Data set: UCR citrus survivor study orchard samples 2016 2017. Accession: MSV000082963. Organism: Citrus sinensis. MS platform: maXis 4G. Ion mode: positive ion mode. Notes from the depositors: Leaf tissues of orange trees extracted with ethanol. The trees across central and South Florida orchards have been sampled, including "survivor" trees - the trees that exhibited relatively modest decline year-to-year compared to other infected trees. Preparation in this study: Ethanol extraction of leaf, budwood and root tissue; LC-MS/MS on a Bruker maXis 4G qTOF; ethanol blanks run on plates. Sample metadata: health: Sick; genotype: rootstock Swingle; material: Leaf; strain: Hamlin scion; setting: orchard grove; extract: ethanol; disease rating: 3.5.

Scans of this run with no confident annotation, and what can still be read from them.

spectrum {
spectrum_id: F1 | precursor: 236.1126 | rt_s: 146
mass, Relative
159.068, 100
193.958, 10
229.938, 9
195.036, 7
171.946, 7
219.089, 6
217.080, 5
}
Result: The ion is C9H18NO6+. This scan alone may not settle the call. Some main peaks are unassigned, so the spectrum may be mixed.

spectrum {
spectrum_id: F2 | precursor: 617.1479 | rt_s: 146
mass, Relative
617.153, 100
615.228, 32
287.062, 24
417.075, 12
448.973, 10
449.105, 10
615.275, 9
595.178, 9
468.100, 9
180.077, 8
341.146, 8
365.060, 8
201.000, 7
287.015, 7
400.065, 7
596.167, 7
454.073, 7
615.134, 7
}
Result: Tentative composition C27H30NaO15+.

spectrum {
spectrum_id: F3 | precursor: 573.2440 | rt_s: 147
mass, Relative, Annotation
573.245, 100, C29H37N2O10+ precursor
207.065, 28, C11H11O4+
307.136, 8, 
175.047, 7, 
395.145, 7, 
250.063, 6, 
366.137, 6, C14H24NO10+
149.098, 6, 
395.178, 6, C19H27N2O7+
291.083, 5, 
325.129, 5, C16H21O7+
456.554, 5, 
557.239, 5, 
216.969, 5, 
324.093, 5, C11H18NO10+
534.289, 5, 
565.176, 5, 
237.021, 5, 
}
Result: Tentative composition C29H37N2O10+. This scan alone may not settle the call. Confidence 0.73.

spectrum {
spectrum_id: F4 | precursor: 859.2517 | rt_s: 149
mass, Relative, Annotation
303.089, 100, C9H19O11+
551.135, 41, C25H27O14+
127.039, 22, C6H7O3+
345.097, 19, C18H17O7+
145.049, 17, C6H9O4+
465.139, 17, C22H25O11+
195.029, 16, C9H7O5+
697.195, 14, C31H37O18+
327.088, 13, C18H15O6+
431.136, 13, 
369.101, 11, C13H21O12+
177.054, 10, C10H9O3+
153.018, 9, C7H5O4+
196.029, 9, 
165.016, 9, 
263.059, 9, C6H15O11+
698.183, 8, 
304.085, 8, 
}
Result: C37H47O23+; most likely C37H46O23 as [M+H]+. No structure assigned. Likely class: Flavonoids. Confidence 0.89.

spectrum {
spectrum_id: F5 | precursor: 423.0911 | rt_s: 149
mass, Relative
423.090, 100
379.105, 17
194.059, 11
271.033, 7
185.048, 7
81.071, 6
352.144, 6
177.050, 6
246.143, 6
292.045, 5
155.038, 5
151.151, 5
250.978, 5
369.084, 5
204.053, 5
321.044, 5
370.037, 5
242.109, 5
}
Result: Tentative composition C17H20NaO11+. This scan alone may not settle the call.

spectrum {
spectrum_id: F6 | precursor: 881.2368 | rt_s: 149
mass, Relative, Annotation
881.226, 100, C37H46NaO23+ precursor
837.240, 35, C36H46NaO21+ (loss of CO2)
304.087, 30, 
529.129, 23, 
303.087, 20, C16H15O6+
377.128, 19, 
551.149, 16, 
552.146, 16, 
573.129, 16, 
698.213, 14, 
714.205, 13, 
203.043, 12, 
634.174, 12, 
171.091, 11, 
657.216, 11, 
633.198, 11, 
691.185, 11, 
107.089, 11, 
}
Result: Tentative composition C37H46NaO23+. This scan alone may not settle the call. Confidence 0.77.

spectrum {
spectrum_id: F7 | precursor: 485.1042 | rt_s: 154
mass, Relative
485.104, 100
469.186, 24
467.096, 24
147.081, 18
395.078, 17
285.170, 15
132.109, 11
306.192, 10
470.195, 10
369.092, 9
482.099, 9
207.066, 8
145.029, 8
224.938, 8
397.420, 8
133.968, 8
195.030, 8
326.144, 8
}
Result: Tentative composition C22H22NaO11+. This scan alone may not settle the call.

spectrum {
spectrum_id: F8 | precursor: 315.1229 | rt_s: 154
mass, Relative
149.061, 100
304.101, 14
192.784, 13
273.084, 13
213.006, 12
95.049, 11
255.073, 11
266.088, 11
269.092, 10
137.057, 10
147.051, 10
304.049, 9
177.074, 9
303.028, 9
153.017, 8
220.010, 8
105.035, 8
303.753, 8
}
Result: Tentative composition C18H19O5+. This scan alone may not settle the call. Some main peaks are unassigned, so the spectrum may be mixed.

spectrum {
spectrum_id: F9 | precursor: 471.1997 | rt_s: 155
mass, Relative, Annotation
471.200, 100, C26H31O8+ precursor
161.059, 46, C10H9O2+
425.195, 44, C25H29O6+ (loss of CH2O2)
223.133, 42, C13H19O3+
197.093, 16, 
426.201, 12, 
225.133, 11, C9H21O6+
427.194, 11, 
428.218, 11, 
263.150, 10, C12H23O6+
224.144, 10, 
229.083, 10, 
147.084, 8, 
259.103, 8, 
276.962, 8, 
169.098, 8, 
227.086, 8, C18H11+
177.050, 8, 
}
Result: [M+H]+ of C26H30O8; a weak lead is Limonin, CC1(C)OC2CC(=O)OCC23C1CC(=O)C1(C)C3CCC2(C)C(c3ccoc3)OC(=O)C3OC321 or something close to it. Confidence 0.55.
Possible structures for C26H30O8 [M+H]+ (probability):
- 34% Limonin, CC1(C)OC2CC(=O)OCC23C1CC(=O)C1(C)C3CCC2(C)C(c3ccoc3)OC(=O)C3OC321
- 66% other

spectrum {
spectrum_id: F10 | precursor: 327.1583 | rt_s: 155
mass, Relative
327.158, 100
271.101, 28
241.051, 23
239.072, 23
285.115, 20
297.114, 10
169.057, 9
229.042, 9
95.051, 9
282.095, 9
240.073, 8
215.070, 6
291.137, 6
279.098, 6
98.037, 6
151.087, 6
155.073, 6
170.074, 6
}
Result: Tentative composition C20H23O4+.

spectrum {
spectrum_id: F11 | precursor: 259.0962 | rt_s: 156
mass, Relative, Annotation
259.097, 100, C15H15O4+ precursor
229.050, 12, C13H9O4+ (loss of C2H6)
227.068, 9, C14H11O3+ (loss of CH4O)
217.048, 7, C12H9O4+ (loss of C3H6)
189.054, 6, C11H9O3+ (loss of C4H6O)
213.055, 4, C13H9O3+ (loss of C2H6O)
201.052, 4, 
205.047, 3, 
173.058, 3, C11H9O2+ (loss of C4H6O2)
217.090, 2, 
128.060, 2, 
203.026, 2, 
183.145, 2, 
231.105, 2, 
129.070, 2, C10H9+
177.055, 2, C10H9O3+ (loss of C5H6O)
243.067, 2, C14H11O4+ (loss of CH4)
174.017, 2, 
}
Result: C15H15O4+; most likely C15H14O4 as [M+H]+. No structure assigned. Confidence 0.84.
Possible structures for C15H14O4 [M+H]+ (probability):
- 24% Xanthoxyletin, COc1c2c(cc3oc(=O)ccc13)OC(C)(C)C=C2
- 7% 5-Methoxyseselin, COc1cc2c(c3oc(=O)ccc13)C=CC(C)(C)O2
- 69% other

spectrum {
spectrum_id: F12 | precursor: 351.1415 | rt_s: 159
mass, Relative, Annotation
351.142, 100, 
247.133, 89, C15H19O3+
349.140, 63, 
271.056, 55, 
318.065, 30, 
127.000, 27, C3H4NaO4+
272.065, 19, 
265.141, 16, C13H22NaO4+ (loss of C3H2O3)
161.011, 13, 
270.061, 12, 
327.072, 11, 
175.046, 10, 
203.022, 10, 
287.047, 10, 
269.045, 8, 
335.104, 8, 
308.910, 8, 
84.963, 8, 
}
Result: Tentative composition C16H24NaO7+. Confidence 0.60.

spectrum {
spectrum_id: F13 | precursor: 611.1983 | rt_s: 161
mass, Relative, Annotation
303.087, 100, C16H15O6+
85.030, 29, 
304.088, 25, 
129.053, 24, C6H9O3+
345.103, 19, C11H21O12+
147.063, 18, 
465.142, 17, C22H25O11+
263.054, 17, C13H11O6+
153.019, 15, C7H5O4+
431.132, 14, C22H23O9+
271.056, 9, 
413.121, 9, C22H21O8+
449.148, 9, 
108.055, 7, 
463.370, 6, 
272.069, 6, 
432.134, 6, 
149.096, 6, C10H13O+
}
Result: [M+H]+ of C28H34O15; a weak lead is Hesperidin, COc1ccc(C2CC(=O)c3c(O)cc(OC4OC(COC5OC(C)C(O)C(O)C5O)C(O)C(O)C4O)cc3O2)cc1O or something close to it. Likely class: Flavonoids. Confidence 0.64.
Possible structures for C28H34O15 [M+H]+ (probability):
- 64% Hesperidin, COc1ccc(C2CC(=O)c3c(O)cc(OC4OC(COC5OC(C)C(O)C(O)C5O)C(O)C(O)C4O)cc3O2)cc1O
- 4% Clematin, COc1cc(C2CC(=O)c3c(O)cc(OC4OC(COC5OC(C)C(O)C(O)C5O)C(O)C(O)C4O)cc3O2)ccc1O
- 4% Neohesperidin, COc1ccc(C2CC(=O)c3c(O)cc(OC4OC(CO)C(O)C(O)C4OC4OC(C)C(O)C(O)C4O)cc3O2)cc1O
- 3% COc1ccc(C=CC(=O)c2c(O)cc(OC3OC(CO)C(O)C(O)C3OC3OC(C)C(O)C(O)C3O)cc2O)cc1O
- 25% other

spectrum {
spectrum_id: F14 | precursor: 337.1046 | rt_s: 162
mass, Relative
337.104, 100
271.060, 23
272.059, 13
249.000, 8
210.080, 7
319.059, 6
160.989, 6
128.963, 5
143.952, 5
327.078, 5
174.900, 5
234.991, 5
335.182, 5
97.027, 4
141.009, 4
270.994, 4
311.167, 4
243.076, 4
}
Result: Tentative composition C20H17O5+. Possibly formed in the source.

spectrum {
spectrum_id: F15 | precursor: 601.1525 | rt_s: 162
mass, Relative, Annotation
601.154, 100, 
271.059, 15, 
345.027, 9, 
433.114, 8, C21H21O10+
598.175, 6, 
272.065, 6, 
579.170, 5, 
331.097, 5, 
598.137, 4, 
599.150, 4, 
293.044, 4, 
599.100, 3, 
434.125, 3, 
342.152, 3, 
363.039, 3, 
265.103, 3, C12H18NaO5+
555.637, 3, 
598.357, 3, 
}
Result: Tentative composition C27H30NaO14+. Confidence 0.88.
Possible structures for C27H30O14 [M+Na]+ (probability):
- 8% CC1OC(OCC2OC(Oc3cc(O)c4c(=O)c(O)c(-c5ccccc5)oc4c3)C(O)C(O)C2O)C(O)C(O)C1O
- 5% Rhoifolin, CC1OC(OC2C(Oc3cc(O)c4c(=O)cc(-c5ccc(O)cc5)oc4c3)OC(CO)C(O)C2O)C(O)C(O)C1O
- 4% CC1OC(Oc2c(-c3ccc(O)c(O)c3)oc3ccccc3c2=O)C(OC2OC(CO)C(O)C(O)C2O)C(O)C1O
- 4% CC1OC(OCC2OC(Oc3c(O)cc4oc(-c5ccccc5)cc(=O)c4c3O)C(O)C(O)C2O)C(O)C(O)C1O
- 3% CC1OC(OC2C(Oc3ccc(-c4coc5cc(O)cc(O)c5c4=O)cc3)OC(CO)C(O)C2O)C(O)C(O)C1O
- 76% other
